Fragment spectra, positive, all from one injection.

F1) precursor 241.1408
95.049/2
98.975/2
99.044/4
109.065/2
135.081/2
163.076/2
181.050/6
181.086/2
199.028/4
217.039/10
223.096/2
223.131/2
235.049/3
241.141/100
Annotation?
Composition C11H22NaO4+; not identified further. Another ion of the same compound would help confirm this. tR 1.7 min.

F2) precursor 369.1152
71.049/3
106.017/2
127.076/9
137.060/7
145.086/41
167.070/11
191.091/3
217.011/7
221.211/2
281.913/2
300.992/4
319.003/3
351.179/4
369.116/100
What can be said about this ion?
Likely formula C15H22O9 ([M+Na]+, ion C15H22NaO9+). A better scan would help confirm this. (p = 0.72). tR 1.7 min.
Fragment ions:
71.049 = C4H7O+
127.076 = C7H11O2+
137.060 = C8H9O2+
145.086 = C7H13O3+
167.070 = C9H11O3+
191.091 = C8H15O5+
369.116 = C15H22NaO9+ precursor

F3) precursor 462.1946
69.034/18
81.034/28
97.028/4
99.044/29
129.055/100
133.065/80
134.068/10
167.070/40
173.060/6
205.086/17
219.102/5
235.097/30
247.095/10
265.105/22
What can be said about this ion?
Likely formula C20H28O11 ([M+NH4]+, ion C20H32NO11+). (p = 0.81). tR 1.5 min.
Fragment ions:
69.034 = C4H5O+
81.034 = C5H5O+
97.028 = C5H5O2+
99.044 = C5H7O2+
129.055 = C6H9O3+
133.065 = C9H9O+
167.070 = C9H11O3+
173.060 = C11H9O2+
205.086 = C12H13O3+
219.102 = C13H15O3+
235.097 = C13H15O4+
247.095 = C14H15O4+

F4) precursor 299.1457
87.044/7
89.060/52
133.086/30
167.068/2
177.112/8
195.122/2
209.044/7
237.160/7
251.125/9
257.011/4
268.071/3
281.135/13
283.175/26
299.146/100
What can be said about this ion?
Likely formula C13H24O6 ([M+Na]+, ion C13H24NaO6+). A better scan would help confirm this. (p = 0.84). tR 1.6 min.
Fragment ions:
87.044 = C4H7O2+
89.060 = C4H9O2+
133.086 = C6H13O3+
167.068 = C7H12NaO3+
177.112 = C8H17O4+
195.122 = C8H19O5+
251.125 = C12H20NaO4+
281.135 = C13H22NaO5+
299.146 = C13H24NaO6+ precursor

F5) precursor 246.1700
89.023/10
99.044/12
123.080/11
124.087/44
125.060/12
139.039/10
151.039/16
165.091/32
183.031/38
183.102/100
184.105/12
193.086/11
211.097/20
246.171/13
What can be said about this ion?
Likely formula C12H20O4 ([M+NH4]+, ion C12H24NO4+). (p = 0.77). tR 1.6 min.
Fragment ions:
89.023 = C3H5O3+
99.044 = C5H7O2+
123.080 = C8H11O+
125.060 = C7H9O2+
165.091 = C10H13O2+
183.102 = C10H15O3+
246.171 = C12H24NO4+ precursor

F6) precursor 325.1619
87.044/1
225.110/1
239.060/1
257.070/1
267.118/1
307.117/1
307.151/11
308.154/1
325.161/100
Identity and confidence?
Likely formula C15H26O6 ([M+Na]+, ion C15H26NaO6+). (p = 0.85). tR 1.6 min.
Fragment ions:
87.044 = C4H7O2+
225.110 = C10H18NaO4+
307.151 = C15H24NaO5+
325.161 = C15H26NaO6+ precursor

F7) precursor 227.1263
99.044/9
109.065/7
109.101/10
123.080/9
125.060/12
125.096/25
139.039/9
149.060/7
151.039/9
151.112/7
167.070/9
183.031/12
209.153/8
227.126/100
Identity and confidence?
By mass alone: 109.101 C8H13+. tR 1.6 min.

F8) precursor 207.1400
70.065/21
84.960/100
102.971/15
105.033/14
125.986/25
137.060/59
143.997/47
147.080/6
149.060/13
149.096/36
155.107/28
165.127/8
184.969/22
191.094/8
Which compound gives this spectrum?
No confident match or formula. tR 1.5 min.

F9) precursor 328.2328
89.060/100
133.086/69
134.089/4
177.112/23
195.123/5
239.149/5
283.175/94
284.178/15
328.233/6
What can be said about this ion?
Tentatively CCOCCOCCOCCOCCOCCOCCO (C14H30O7, [M+NH4]+). (p = 0.63). tR 1.5 min.
Fragment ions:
89.060 = C4H9O2+
133.086 = C6H13O3+
177.112 = C8H17O4+
195.123 = C8H19O5+
239.149 = C10H23O6+
283.175 = C12H27O7+
328.233 = C14H34NO7+ precursor
Candidates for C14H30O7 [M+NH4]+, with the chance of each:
CCOCCOCCOCCOCCOCCOCCO (0.63)
none of these (0.37)

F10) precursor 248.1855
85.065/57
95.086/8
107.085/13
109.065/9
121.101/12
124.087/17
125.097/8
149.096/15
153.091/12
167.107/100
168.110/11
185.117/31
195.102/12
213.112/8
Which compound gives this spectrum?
Likely formula C12H22O4 ([M+NH4]+, ion C12H26NO4+). (p = 0.83). tR 1.4 min.
Fragment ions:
85.065 = C5H9O+
95.086 = C7H11+
107.085 = C8H11+
109.065 = C7H9O+
121.101 = C9H13+
125.097 = C8H13O+
149.096 = C10H13O+
153.091 = C9H13O2+
167.107 = C10H15O2+
185.117 = C10H17O3+

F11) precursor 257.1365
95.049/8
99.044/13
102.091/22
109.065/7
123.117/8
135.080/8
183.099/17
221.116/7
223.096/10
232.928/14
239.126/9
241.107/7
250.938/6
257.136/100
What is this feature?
Precursor loses H2O to 239.126, 2 H2O to 221.116. tR 1.6 min.

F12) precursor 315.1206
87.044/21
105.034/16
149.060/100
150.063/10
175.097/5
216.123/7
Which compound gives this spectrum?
Tentatively Diethylene glycol dibenzoate, O=C(OCCOCCOC(=O)c1ccccc1)c1ccccc1 (C18H18O5, [M+H]+). A better scan would help confirm this. (p = 0.64). tR 1.5 min.
Fragment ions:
87.044 = C4H7O2+
105.034 = C7H5O+
149.060 = C9H9O2+
Candidates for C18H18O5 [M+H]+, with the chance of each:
Diethylene glycol dibenzoate, O=C(OCCOCCOC(=O)c1ccccc1)c1ccccc1 (0.64)
none of these (0.36)

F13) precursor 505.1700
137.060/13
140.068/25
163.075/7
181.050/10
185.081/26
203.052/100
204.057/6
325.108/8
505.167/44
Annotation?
Likely Hovetrichoside A, COc1cc(C(CO)C(OC2OC(CO)C(O)C(O)C2O)c2ccc(O)c(OC)c2)ccc1O or a close isomer (C23H30O11, [M+Na]+). (p = 0.76). tR 1.6 min.
Fragment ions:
137.060 = C8H9O2+
163.075 = C10H11O2+
181.050 = C9H9O4+
185.081 = C9H13O4+
203.052 = C6H12NaO6+
505.167 = C23H30NaO11+ precursor
Candidates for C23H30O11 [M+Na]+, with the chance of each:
Hovetrichoside A, COc1cc(C(CO)C(OC2OC(CO)C(O)C(O)C2O)c2ccc(O)c(OC)c2)ccc1O (0.29)
none of these (0.71)

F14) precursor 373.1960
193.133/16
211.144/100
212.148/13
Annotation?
Ion formula probably C17H29N2O7+. (p = 0.61). tR 1.5 min.
Fragment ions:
193.133 = C11H17N2O+
211.144 = C11H19N2O2+

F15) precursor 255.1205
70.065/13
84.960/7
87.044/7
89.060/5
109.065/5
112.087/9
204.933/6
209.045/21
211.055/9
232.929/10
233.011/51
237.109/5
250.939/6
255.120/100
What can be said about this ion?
Precursor loses H2O to 237.109. By mass alone: 89.060 C4H9O2+, 87.044 C4H7O2+, 70.065 C4H8N+. Commonly read as 70.065 (proline immonium), though other structures fit. tR 1.6 min.

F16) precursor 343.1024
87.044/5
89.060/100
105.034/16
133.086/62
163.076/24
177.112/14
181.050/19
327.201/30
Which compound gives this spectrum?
[M+H-H2O]+ of C15H20O10; a weak lead is COc1cc(C(=O)OCC2OC(O)C(O)C(O)C2O)cc(OC)c1O or something close to it. A better scan would help confirm this. (p = 0.51). tR 1.7 min.
Fragment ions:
87.044 = C4H7O2+
89.060 = C4H9O2+
105.034 = C7H5O+
133.086 = C6H13O3+
163.076 = C10H11O2+
181.050 = C9H9O4+
Candidates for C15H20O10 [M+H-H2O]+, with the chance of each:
COc1cc(C(=O)OCC2OC(O)C(O)C(O)C2O)cc(OC)c1O (0.34)
Benzoic acid + 1O, 2MeO, O-Hex, COc1cc(C(=O)OC2OC(CO)C(O)C(O)C2O)cc(OC)c1O (0.05)
none of these (0.61)

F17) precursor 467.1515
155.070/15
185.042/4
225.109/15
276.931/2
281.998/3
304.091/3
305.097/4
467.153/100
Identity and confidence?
Ion formula probably C20H28NaO11+. A better scan would help confirm this. (p = 0.77). tR 1.4 min.
Fragment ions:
155.070 = C8H11O3+
185.042 = C6H10NaO5+
225.109 = C10H18NaO4+
281.998 = C9H7NaO9+•
304.091 = C14H17NaO6+•
467.153 = C20H28NaO11+ precursor

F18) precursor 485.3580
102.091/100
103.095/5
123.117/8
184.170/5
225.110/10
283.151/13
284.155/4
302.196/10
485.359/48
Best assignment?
[M+H]+ of C26H48N2O6; a weak lead is CC1(C)CC(OC(=O)CCC(=O)OC2CC(C)(C)N(CCO)C(C)(C)C2)CC(C)(C)N1CCO or something close to it. (p = 0.52). tR 1.5 min.
Fragment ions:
102.091 = C5H12NO+
123.117 = C9H15+
184.170 = C11H22NO+
302.196 = C15H28NO5+
485.359 = C26H49N2O6+ precursor
Candidates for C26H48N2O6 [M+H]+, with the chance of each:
CC1(C)CC(OC(=O)CCC(=O)OC2CC(C)(C)N(CCO)C(C)(C)C2)CC(C)(C)N1CCO (0.39)
CCON1C(C)(C)CC(OC(=O)CCC(=O)OC2CC(C)(C)N(OCC)C(C)(C)C2)CC1(C)C (0.06)
none of these (0.55)

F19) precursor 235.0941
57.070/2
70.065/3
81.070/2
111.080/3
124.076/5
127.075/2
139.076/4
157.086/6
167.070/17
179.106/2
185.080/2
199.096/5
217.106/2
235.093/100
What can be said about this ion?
By mass alone: 81.070 C6H9+, 70.065 C4H8N+, 57.070 C4H9+. Commonly read as 70.065 (proline immonium), though other structures fit. tR 1.6 min.

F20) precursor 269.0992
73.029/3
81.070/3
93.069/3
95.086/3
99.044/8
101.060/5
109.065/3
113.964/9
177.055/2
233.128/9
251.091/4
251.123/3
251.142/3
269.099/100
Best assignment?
Composition C11H18NaO6+; not identified further. Another ion of the same compound would help confirm this. (p = 0.98). tR 1.5 min.
Fragment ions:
73.029 = C3H5O2+
81.070 = C6H9+
93.069 = C7H9+
95.086 = C7H11+
99.044 = C5H7O2+
101.060 = C5H9O2+
109.065 = C7H9O+
177.055 = C10H9O3+
269.099 = C11H18NaO6+ precursor

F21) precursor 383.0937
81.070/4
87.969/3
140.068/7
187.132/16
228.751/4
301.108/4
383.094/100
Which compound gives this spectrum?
Ion formula probably C15H20NaO10+. A better scan would help confirm this. tR 1.6 min.

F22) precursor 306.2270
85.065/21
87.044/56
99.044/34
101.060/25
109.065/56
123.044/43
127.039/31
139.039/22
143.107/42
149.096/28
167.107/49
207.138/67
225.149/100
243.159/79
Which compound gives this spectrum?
Likely formula C15H28O5 ([M+NH4]+, ion C15H32NO5+). (p = 0.76). tR 1.6 min.
Fragment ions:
85.065 = C5H9O+
87.044 = C4H7O2+
99.044 = C5H7O2+
101.060 = C5H9O2+
109.065 = C7H9O+
123.044 = C7H7O2+
127.039 = C6H7O3+
139.039 = C7H7O3+
143.107 = C8H15O2+
149.096 = C10H13O+
167.107 = C10H15O2+
207.138 = C13H19O2+
225.149 = C13H21O3+
243.159 = C13H23O4+

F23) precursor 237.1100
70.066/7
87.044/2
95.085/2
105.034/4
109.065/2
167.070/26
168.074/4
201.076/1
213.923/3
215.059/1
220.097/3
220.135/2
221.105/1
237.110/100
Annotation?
By mass alone: 95.085 C7H11+, 87.044 C4H7O2+, 70.066 C4H8N+. Commonly read as 70.066 (proline immonium), though other structures fit. tR 1.6 min.

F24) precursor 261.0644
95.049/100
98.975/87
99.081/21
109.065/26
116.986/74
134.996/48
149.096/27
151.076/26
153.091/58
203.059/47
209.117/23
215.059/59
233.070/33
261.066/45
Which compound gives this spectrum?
Likely calcium adduct ion: CaC9H17O6+. (p = 0.55). tR 1.5 min.

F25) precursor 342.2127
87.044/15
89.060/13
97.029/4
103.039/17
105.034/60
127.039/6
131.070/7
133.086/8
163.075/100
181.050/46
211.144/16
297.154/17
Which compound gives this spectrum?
Likely formula C14H28O8 ([M+NH4]+, ion C14H32NO8+). A better scan would help confirm this. (p = 0.81). tR 1.6 min.
Fragment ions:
87.044 = C4H7O2+
89.060 = C4H9O2+
97.029 = C5H5O2+
103.039 = C4H7O3+
105.034 = C7H5O+
127.039 = C6H7O3+
131.070 = C6H11O3+
133.086 = C6H13O3+
163.075 = C10H11O2+
181.050 = C9H9O4+
297.154 = C12H25O8+
Candidates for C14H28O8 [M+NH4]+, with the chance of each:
CCOC(=O)COCCOCCOCCOCCOCCO (0.10)
none of these (0.90)

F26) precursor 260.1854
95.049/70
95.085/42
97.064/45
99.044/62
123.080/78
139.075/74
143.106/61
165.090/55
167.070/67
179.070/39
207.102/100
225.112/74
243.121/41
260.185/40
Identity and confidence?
Likely formula C13H22O4 ([M+NH4]+, ion C13H26NO4+). A better scan would help confirm this. (p = 0.76). tR 1.6 min.
Fragment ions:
95.049 = C6H7O+
95.085 = C7H11+
97.064 = C6H9O+
99.044 = C5H7O2+
123.080 = C8H11O+
139.075 = C8H11O2+
143.106 = C8H15O2+
165.090 = C10H13O2+
260.185 = C13H26NO4+ precursor

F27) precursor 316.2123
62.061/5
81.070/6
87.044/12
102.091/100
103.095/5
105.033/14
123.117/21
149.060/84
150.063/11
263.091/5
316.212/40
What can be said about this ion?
Likely formula C16H29NO5 ([M+H]+, ion C16H30NO5+). Class: Fatty Acyls. (p = 0.88). tR 1.6 min.
Fragment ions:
62.061 = C2H8NO+
81.070 = C6H9+
87.044 = C4H7O2+
102.091 = C5H12NO+
105.033 = C7H5O+
123.117 = C9H15+
149.060 = C9H9O2+
316.212 = C16H30NO5+ precursor
Candidates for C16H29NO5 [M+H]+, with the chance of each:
COC(=O)CCC(=O)OCCN1C(C)(C)CC(O)CC1(C)C (0.21)
COC(=O)CCC(=O)OC1CC(C)(C)N(CCO)C(C)(C)C1 (in silico) (0.06)
none of these (0.73)

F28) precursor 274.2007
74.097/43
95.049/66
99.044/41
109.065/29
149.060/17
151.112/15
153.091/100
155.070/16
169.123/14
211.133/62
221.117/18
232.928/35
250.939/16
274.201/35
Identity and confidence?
Ion formula probably C14H28NO4+. A better scan would help confirm this. (p = 0.90). tR 1.7 min.
Fragment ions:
95.049 = C6H7O+
99.044 = C5H7O2+
109.065 = C7H9O+
149.060 = C9H9O2+
169.123 = C10H17O2+
211.133 = C12H19O3+
274.201 = C14H28NO4+ precursor

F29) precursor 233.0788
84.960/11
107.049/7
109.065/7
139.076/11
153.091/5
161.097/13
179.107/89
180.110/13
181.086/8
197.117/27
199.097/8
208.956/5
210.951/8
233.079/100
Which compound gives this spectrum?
Ion formula probably C11H14NaO4+. A better scan would help confirm this. Much of the strong signal is not assigned to this ion. tR 1.6 min.

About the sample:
Source: Homo sapiens
Acquired on: Q Exactive
Sample metadata: method: C18 reverse phase, positive ESI, Q Exactive; extract: ethanol-water (9:1); material: arm skin swab; time: day 5
